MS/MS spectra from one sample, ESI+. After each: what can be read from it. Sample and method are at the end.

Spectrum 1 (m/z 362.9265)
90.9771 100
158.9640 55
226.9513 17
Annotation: Probably not a sample metabolite as such: salt cluster ion, C5H5O10Na6+. RT 7.8 min.

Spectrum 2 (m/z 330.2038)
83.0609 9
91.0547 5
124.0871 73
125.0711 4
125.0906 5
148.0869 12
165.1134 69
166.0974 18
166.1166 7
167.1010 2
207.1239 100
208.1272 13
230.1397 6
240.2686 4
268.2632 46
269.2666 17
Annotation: Small ions: 166.0974 C8H12N3O+, 165.1134 C8H13N4+, 124.0871 C6H10N3+, 91.0547 C7H7+, 83.0609 C4H7N2+. RT 7.8 min.

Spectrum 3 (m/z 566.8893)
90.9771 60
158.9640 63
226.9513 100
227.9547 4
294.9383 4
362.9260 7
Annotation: Reads as inorganic or metal-containing ion. RT 7.8 min.

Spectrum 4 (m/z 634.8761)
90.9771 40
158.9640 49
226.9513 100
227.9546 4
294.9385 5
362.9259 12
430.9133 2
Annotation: Reads as inorganic or metal-containing ion. RT 7.8 min.

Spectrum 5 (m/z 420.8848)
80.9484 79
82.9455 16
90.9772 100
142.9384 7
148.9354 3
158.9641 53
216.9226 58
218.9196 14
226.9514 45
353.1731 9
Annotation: Reads as inorganic or metal-containing ion. RT 7.8 min.

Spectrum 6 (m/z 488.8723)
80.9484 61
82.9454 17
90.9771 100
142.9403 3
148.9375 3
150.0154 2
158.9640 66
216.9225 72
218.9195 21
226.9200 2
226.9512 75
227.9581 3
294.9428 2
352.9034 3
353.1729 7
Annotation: Reads as inorganic or metal-containing ion. RT 7.8 min.

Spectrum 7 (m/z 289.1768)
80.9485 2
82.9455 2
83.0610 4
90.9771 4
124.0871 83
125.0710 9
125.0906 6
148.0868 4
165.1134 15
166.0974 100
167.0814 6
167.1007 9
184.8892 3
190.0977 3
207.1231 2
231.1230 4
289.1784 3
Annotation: Best ion formula, uncertain: C14H21N6O+. This ion alone may not settle the call. RT 7.8 min.

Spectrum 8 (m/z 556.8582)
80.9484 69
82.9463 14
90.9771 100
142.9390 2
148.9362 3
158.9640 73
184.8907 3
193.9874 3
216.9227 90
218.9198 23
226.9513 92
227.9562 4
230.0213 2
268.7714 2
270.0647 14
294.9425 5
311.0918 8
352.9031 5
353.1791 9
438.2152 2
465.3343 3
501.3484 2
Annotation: Reads as inorganic or metal-containing ion. RT 7.8 min.

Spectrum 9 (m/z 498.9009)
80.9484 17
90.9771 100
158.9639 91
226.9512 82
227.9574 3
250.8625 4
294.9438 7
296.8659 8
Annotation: Probably not a sample metabolite as such: salt cluster ion, C7H3O10F6Na6+. RT 7.8 min.

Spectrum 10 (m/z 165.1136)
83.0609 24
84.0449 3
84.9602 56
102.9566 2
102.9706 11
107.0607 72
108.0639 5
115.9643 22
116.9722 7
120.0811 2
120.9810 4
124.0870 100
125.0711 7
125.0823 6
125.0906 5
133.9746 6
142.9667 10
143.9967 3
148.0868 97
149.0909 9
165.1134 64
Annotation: Mass differences fit NH3 to 148.0868. Fragments: 148.0868 C8H10N3+, 124.0870 C6H10N3+. Best ion formula, uncertain: C8H13N4+. RT 7.8 min.

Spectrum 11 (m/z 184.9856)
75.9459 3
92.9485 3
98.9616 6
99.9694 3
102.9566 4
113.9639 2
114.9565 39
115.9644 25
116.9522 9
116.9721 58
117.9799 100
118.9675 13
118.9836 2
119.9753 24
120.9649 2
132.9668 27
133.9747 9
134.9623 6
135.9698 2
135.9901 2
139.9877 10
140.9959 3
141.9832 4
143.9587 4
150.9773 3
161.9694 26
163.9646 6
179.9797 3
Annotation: Reads as inorganic or metal-containing ion. RT 7.8 min.

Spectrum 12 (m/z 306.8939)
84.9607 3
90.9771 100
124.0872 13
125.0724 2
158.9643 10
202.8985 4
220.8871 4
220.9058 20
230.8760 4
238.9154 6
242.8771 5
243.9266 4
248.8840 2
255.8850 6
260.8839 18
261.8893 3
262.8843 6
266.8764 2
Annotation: Reads as inorganic or metal-containing ion. RT 7.8 min.

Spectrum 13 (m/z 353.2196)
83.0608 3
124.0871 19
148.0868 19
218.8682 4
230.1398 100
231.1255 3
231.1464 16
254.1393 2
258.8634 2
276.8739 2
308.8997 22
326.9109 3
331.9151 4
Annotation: Probably not a sample metabolite as such: magnesium adduct ion, MgC13H35N3O4S+. RT 7.8 min.

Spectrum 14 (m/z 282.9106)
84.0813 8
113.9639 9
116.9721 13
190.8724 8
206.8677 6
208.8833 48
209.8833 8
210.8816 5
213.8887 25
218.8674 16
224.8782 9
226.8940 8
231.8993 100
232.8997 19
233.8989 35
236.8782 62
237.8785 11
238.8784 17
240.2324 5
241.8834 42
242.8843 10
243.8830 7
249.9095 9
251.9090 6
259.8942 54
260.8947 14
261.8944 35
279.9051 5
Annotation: Reads as inorganic or metal-containing ion. RT 7.8 min.

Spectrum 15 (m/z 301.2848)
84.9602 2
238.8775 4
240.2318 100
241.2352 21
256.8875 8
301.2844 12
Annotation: [M+H]+ of C17H36N2O2; probably lauramidopropyl dimethylamine oxide, CCCCCCCCCCCC(=O)NCCC[N+](C)(C)[O-] or a near isomer. RT 7.8 min.
Candidates for C17H36N2O2 [M+H]+, with the chance of each: lauramidopropyl dimethylamine oxide, CCCCCCCCCCCC(=O)NCCC[N+](C)(C)[O-] 0.76 | not listed 0.24

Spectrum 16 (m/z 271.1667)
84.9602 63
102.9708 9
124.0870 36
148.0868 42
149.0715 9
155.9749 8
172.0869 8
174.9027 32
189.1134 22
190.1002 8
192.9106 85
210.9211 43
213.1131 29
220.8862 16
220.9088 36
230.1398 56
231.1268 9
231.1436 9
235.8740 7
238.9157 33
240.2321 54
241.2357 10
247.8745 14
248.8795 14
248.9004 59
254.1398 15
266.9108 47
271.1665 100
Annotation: Mass differences fit NH3 to 254.1398. Best ion formula, uncertain: C14H19N6+. This ion alone may not settle the call. Some main peaks are unassigned, so the spectrum may be mixed. RT 7.8 min.

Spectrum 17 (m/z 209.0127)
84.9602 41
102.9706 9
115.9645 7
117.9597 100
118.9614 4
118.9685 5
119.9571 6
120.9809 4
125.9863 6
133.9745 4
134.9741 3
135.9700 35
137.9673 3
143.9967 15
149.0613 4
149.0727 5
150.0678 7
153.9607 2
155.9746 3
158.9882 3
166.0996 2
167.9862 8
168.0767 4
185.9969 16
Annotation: Reads as inorganic or metal-containing ion. RT 7.8 min.

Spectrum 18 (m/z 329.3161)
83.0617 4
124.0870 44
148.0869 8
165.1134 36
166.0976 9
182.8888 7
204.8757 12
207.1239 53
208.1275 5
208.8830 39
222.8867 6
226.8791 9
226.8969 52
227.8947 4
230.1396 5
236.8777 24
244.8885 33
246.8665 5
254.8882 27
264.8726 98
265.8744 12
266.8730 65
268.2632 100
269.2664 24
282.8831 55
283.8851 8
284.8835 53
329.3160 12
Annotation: [M+H]+ of C19H40N2O2; a weak lead is N,N-dimethyl-3-(tetradecanoylamino)propan-1-amine oxide, CCCCCCCCCCCCCC(=O)NCCC[N+](C)(C)[O-] or something close to it. Some main peaks are unassigned, so the spectrum may be mixed. RT 7.8 min.

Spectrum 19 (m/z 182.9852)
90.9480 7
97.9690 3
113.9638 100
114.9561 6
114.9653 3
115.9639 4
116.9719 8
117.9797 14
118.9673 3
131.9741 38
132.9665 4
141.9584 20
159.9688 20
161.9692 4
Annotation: Reads as inorganic or metal-containing ion. RT 7.8 min.

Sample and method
Listed for the study as a whole: Homo sapiens, environmental samples
MS platform: Orbitrap (Q-Exactive)
Preparation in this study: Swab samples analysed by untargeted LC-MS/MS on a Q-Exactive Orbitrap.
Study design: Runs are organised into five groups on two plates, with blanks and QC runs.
Sample metadata: material: swab
